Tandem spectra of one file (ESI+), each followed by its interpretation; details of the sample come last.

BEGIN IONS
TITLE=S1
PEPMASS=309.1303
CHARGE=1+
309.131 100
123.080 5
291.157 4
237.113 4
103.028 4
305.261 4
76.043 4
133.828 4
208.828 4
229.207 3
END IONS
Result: Best ion formula, uncertain: C14H22NaO6+. This ion alone may not settle the call. Eluted at 4.6 min.

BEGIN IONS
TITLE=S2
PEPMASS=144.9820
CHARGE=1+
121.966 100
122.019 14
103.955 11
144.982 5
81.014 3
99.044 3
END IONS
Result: Likely inorganic or metal-containing ion. Estimated probability 0.80. Eluted at 6.1 min.

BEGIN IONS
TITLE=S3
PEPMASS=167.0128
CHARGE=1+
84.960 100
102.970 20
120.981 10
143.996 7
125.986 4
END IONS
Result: Likely inorganic or metal-containing ion. Estimated probability 0.80. Eluted at 6.9 min.

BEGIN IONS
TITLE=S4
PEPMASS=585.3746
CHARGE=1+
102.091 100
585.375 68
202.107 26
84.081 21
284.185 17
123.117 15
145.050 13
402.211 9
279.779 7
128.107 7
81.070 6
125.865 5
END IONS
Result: Best ion formula, uncertain: C30H53N2O9+. Estimated probability 0.69. Eluted at 2.3 min.
Fragment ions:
- 81.070 C6H9+
- 84.081 C5H10N+
- 102.091 C5H12NO+
- 123.117 C9H15+
- 128.107 C7H14NO+
- 145.050 C6H9O4+
- 202.107 C9H16NO4+
- 284.185 C15H26NO4+
- 402.211 C19H32NO8+
- 585.375 precursor
Possible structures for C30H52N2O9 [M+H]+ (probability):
- CC1(C)CC(OC(=O)CCC(=O)OC2CC(C)(C)N(CCOC(=O)CCC(=O)O)C(C)(C)C2)CC(C)(C)N1CCO (in silico), p=10%
- not listed, p=90%

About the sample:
Mass spectrometer: Q Exactive
Run type: blank
Dataset: Homechem LCMS data
Accession: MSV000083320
